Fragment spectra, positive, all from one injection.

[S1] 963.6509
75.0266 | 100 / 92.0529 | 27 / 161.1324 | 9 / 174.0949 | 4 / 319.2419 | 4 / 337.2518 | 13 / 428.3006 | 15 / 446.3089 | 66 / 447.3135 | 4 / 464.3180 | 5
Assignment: [2M+H]+ of C27H47NO4S; a weak lead is CSCCNC(=O)CCC(C)C1CCC2C3C(O)C(O)C4CC(O)CCC4(C)C3CCC12C or something close to it. Likely class: Steroids and steroid derivatives. This ion alone may not settle the call. Estimated probability 0.51. Retention time: 4.8 min.
Assigned peaks: 75.0266 C3H7S+; 92.0529 C3H10NS+; 161.1324 C12H17+; 174.0949 C8H16NOS+; 446.3089 C27H44NO2S+

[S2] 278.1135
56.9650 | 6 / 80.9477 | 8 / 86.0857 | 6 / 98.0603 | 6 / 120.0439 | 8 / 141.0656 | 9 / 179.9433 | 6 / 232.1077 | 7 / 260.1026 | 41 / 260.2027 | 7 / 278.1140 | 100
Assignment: C13H16N3O4+; most likely C13H15N3O4 as [M+H]+. No structure assigned. Estimated probability 0.71. Retention time: 1.5 min.
Ranked candidates for C13H15N3O4 [M+H]+: CC(C)CCc1cc(C(=O)O)nc2nc(O)[nH]c(=O)c12, p=0.30; something else, p=0.70
Assigned peaks: 98.0603 C5H8NO+; 120.0439 C7H6NO+; 141.0656 C6H9N2O2+; 232.1077 C12H14N3O2+ (loss of CH2O2); 260.1026 C13H14N3O3+ (loss of H2O); 278.1140 C13H16N3O4+ precursor

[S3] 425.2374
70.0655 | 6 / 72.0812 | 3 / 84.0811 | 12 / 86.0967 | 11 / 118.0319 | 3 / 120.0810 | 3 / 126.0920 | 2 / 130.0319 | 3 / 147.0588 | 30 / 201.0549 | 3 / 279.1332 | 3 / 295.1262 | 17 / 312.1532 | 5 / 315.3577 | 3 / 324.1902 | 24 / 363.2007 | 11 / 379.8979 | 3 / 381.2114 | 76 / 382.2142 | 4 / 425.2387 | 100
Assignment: Fragments with one fitting formula: 86.0967 C5H12N+, 84.0811 C5H10N+, 70.0655 C4H8N+. Ranked ion formulas (unconfirmed): C24H33N4OS+ (84% of fragment height). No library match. Retention time: 2.8 min.

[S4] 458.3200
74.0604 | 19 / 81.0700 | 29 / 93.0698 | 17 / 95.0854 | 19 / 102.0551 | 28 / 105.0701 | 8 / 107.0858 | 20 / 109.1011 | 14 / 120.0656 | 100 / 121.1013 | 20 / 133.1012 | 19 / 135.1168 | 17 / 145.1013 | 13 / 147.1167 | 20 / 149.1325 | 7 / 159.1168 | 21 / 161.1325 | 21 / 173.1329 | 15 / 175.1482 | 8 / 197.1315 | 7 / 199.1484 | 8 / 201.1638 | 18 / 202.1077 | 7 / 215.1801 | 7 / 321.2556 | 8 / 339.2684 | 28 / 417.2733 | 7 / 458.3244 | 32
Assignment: Fragments with one fitting formula: 173.1329 C13H17+, 161.1325 C12H17+, 159.1168 C12H15+, 149.1325 C11H17+, 147.1167 C11H15+, 145.1013 C11H13+, 135.1168 C10H15+, 133.1012 C10H13+, 121.1013 C9H13+, 120.0656 C4H10NO3+, 109.1011 C8H13+, 107.0858 C8H11+, 105.0701 C8H9+, 102.0551 C4H8NO2+, 95.0854 C7H11+, 93.0698 C7H9+, 81.0700 C6H9+, 74.0604 C3H8NO+. No confident formula. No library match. Retention time: 4.5 min.

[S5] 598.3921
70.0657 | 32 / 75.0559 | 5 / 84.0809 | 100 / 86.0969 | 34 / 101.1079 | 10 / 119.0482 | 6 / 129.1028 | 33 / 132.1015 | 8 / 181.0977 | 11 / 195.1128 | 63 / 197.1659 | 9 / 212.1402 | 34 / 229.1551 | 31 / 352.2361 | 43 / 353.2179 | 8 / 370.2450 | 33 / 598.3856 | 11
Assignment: Fragments with one fitting formula: 129.1028 C6H13N2O+, 101.1079 C5H13N2+, 86.0969 C5H12N+, 84.0809 C5H10N+, 75.0559 C2H7N2O+, 70.0657 C4H8N+. No confident formula. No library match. Retention time: 2.3 min.

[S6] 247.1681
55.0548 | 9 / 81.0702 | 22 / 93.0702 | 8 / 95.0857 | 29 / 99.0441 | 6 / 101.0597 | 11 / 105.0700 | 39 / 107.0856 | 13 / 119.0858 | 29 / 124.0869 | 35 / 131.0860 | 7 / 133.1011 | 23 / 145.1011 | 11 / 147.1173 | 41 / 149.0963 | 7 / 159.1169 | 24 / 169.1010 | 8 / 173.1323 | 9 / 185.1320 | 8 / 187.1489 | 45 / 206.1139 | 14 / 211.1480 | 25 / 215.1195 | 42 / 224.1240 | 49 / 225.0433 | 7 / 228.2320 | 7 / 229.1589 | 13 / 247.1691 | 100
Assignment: Ion formula C16H23O2+; adduct and structure open. Estimated probability 0.98. Retention time: 4.7 min.
Assigned peaks: 55.0548 C4H7+; 81.0702 C6H9+; 93.0702 C7H9+; 95.0857 C7H11+; 99.0441 C5H7O2+; 101.0597 C5H9O2+; 105.0700 C8H9+; 107.0856 C8H11+; 119.0858 C9H11+; 131.0860 C10H11+; 133.1011 C10H13+; 145.1011 C11H13+; 147.1173 C11H15+; 149.0963 C10H13O+ (loss of C6H10O); 159.1169 C12H15+ (loss of C4H8O2); 169.1010 C13H13+ (loss of C3H10O2); 173.1323 C13H17+ (loss of C3H6O2); 185.1320 C14H17+ (loss of C2H6O2); 187.1489 C14H19+ (loss of C2H4O2); 211.1480 C16H19+ (loss of 2 H2O); 229.1589 C16H21O+ (loss of H2O); 247.1691 C16H23O2+ precursor

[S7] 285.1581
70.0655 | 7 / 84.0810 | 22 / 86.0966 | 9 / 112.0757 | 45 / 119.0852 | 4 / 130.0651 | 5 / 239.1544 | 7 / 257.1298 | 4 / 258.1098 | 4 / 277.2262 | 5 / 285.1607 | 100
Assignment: Ion formula probably C17H21N2O2+. This scan alone may not settle the call. Estimated probability 0.73. Retention time: 3.1 min.
Assigned peaks: 70.0655 C4H8N+; 84.0810 C5H10N+; 86.0966 C5H12N+; 112.0757 C6H10NO+; 119.0852 C9H11+; 130.0651 C9H8N+; 239.1544 C16H19N2+ (loss of CH2O2); 257.1298 C15H17N2O2+ (loss of C2H4); 285.1607 C17H21N2O2+ precursor

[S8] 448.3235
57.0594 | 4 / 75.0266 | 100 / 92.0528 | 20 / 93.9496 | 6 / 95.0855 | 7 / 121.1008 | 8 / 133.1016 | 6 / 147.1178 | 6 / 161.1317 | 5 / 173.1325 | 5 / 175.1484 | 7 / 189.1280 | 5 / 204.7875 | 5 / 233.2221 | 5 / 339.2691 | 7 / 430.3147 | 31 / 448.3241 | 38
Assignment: Ion formula probably C27H46NO2S+. Estimated probability 0.58. Retention time: 5.2 min.
Ranked candidates for C27H47NO3S [M+H-H2O]+: CSCCNC(=O)CCC(C)C1CCC2C3C(O)CC4CC(O)CCC4(C)C3CCC12C, p=0.41; CSCCNC(=O)CCC(C)C1CCC2C3CCC4CC(O)CCC4(C)C3CC(O)C12C, p=0.05; something else, p=0.54
Assigned peaks: 75.0266 C3H7S+; 92.0528 C3H10NS+; 95.0855 C7H11+; 121.1008 C9H13+; 133.1016 C10H13+; 147.1178 C11H15+; 161.1317 C12H17+; 173.1325 C13H17+; 175.1484 C13H19+; 189.1280 C13H17O+; 339.2691 C24H35O+; 430.3147 C27H44NOS+ (loss of H2O); 448.3241 C27H46NO2S+ precursor

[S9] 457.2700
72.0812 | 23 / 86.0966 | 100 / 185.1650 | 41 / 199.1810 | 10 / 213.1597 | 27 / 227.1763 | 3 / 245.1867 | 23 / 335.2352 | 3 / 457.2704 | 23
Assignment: Ranked ion formulas (unconfirmed): C26H37N2O5+ (89% of fragment height). Top candidate: [M+H]+ of C26H36N2O5. If C26H37N2O5+: fragment formulas: 245.1867 C12H25N2O3+, 213.1597 C11H21N2O2+, 199.1810 C11H23N2O+, 185.1650 C10H21N2O+, 86.0966 C5H12N+, 72.0812 C4H10N+. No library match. Retention time: 3.4 min.

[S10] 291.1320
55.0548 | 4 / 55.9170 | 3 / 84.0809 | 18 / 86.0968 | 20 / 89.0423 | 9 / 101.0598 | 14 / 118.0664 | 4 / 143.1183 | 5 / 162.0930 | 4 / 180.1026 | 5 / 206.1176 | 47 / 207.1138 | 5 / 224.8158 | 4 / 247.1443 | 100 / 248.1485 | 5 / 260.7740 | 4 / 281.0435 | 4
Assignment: Fragments with one fitting formula: 101.0598 C5H9O2+, 86.0968 C5H12N+, 84.0809 C5H10N+. No confident formula. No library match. Retention time: 2.1 min.

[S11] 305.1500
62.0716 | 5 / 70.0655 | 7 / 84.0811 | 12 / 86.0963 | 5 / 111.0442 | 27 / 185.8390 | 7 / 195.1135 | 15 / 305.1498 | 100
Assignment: Ion formula probably C16H21N2O4+. This scan alone may not settle the call. Estimated probability 0.68. Retention time: 2.1 min.
Assigned peaks: 70.0655 C4H8N+; 84.0811 C5H10N+; 86.0963 C5H12N+; 111.0442 C6H7O2+; 195.1135 C10H15N2O2+; 305.1498 C16H21N2O4+ precursor

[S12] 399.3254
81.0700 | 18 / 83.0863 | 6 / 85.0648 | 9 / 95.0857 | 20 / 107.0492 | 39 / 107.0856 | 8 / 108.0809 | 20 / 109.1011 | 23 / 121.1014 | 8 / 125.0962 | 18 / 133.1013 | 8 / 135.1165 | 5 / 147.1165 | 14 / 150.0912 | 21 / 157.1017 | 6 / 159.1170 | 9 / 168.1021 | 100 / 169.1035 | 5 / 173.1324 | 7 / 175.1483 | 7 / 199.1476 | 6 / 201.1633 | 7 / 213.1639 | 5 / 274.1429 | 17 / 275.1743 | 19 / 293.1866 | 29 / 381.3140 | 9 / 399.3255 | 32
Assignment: Ion formula probably C27H43O2+. Some main peaks are unassigned, so the spectrum may be mixed. Retention time: 4.3 min.

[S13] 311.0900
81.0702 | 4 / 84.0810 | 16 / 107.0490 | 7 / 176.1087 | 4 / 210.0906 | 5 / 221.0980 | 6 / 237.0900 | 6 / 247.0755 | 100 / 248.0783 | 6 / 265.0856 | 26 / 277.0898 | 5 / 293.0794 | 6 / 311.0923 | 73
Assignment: Precursor loses CH2O2 to 265.0856, CH2O2 + H2O to 247.0755. Fragments with one fitting formula: 84.0810 C5H10N+. Ranked ion formulas (unconfirmed): C10H19N2O7S+ (72% of fragment height); C12H16N4O4P+ (84% of fragment height). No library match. Retention time: 3.2 min.

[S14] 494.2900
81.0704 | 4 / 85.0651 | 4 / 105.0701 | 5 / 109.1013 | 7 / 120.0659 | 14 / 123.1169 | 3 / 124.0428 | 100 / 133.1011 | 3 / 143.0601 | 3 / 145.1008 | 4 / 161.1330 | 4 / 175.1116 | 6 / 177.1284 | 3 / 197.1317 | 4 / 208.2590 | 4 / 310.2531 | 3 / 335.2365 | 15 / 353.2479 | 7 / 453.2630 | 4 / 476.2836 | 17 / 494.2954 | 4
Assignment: Fragments with one fitting formula: 120.0659 C4H10NO3+, 109.1013 C8H13+, 105.0701 C8H9+. No confident formula. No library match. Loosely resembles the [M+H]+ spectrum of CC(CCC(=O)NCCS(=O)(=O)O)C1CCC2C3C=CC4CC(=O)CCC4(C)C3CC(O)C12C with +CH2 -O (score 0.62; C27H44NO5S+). Retention time: 4.4 min.

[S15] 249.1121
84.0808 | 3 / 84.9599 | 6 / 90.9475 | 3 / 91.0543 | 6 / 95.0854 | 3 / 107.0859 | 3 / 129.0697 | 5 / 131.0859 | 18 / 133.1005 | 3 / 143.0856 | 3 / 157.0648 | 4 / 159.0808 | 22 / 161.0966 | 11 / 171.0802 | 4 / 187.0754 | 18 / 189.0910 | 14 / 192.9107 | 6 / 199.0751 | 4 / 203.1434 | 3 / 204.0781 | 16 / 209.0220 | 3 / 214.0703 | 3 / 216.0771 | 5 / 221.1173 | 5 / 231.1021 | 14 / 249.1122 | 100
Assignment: Precursor loses H2O to 231.1021, CO to 221.1173, C2H4O2 to 189.0910. Fragments with one fitting formula: 143.0856 C11H11+, 133.1005 C10H13+, 131.0859 C10H11+, 129.0697 C10H9+, 107.0859 C8H11+, 95.0854 C7H11+, 91.0543 C7H7+, 84.0808 C5H10N+. No confident formula. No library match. Retention time: 3.0 min.

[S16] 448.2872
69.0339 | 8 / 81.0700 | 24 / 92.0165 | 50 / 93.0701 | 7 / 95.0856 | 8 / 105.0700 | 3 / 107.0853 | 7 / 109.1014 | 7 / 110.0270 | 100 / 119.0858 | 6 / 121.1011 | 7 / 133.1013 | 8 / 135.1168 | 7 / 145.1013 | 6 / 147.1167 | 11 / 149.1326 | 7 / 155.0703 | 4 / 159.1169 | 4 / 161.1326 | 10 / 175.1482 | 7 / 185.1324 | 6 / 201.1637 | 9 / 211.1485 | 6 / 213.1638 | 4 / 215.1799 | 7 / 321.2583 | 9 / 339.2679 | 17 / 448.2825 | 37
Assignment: Ion formula probably C26H40NO5+. The selected precursor is its M+2 isotope peak. Retention time: 4.3 min.

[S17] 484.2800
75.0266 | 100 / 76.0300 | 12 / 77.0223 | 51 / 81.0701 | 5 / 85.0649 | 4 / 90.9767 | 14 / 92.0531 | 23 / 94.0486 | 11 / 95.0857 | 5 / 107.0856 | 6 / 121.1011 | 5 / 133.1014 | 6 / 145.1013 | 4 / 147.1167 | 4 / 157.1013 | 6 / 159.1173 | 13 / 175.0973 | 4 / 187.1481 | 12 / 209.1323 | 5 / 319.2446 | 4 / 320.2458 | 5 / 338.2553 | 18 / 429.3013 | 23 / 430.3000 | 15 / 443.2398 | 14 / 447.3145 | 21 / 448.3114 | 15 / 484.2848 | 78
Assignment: Fragments with one fitting formula: 159.1173 C12H15+, 157.1013 C12H13+, 133.1014 C10H13+, 107.0856 C8H11+, 95.0857 C7H11+. No confident formula. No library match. Retention time: 5.1 min.

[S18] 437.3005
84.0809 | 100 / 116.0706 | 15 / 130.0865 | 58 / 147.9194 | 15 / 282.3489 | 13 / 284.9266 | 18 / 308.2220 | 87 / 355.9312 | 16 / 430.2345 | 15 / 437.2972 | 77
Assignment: Ranked ion formulas (unconfirmed): C24H41N2O5+ (61% of fragment height). Top candidate: [M+H]+ of C24H40N2O5. If C24H41N2O5+: fragments: 308.2220 C18H30NO3+, 130.0865 C6H12NO2+, 116.0706 C5H10NO2+, 84.0809 C5H10N+. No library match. Retention time: 3.3 min.

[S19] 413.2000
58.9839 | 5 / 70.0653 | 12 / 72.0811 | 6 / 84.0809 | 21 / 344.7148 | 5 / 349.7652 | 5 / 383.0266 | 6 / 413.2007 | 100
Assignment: Fragments with one fitting formula: 84.0809 C5H10N+, 72.0811 C4H10N+, 70.0653 C4H8N+. Ranked ion formulas (unconfirmed): C22H29N4O2S+ (53% of fragment height); C30H25N2+ (53% of fragment height). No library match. Retention time: 0.6 min.

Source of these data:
Organism or sample type: Rattus norvegicus
Acquired on: Q Exactive
Preparation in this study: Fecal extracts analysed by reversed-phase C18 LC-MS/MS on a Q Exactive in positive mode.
Material: feces
Treatment: control diet
Dataset: ONR Primary - Rat - fecal
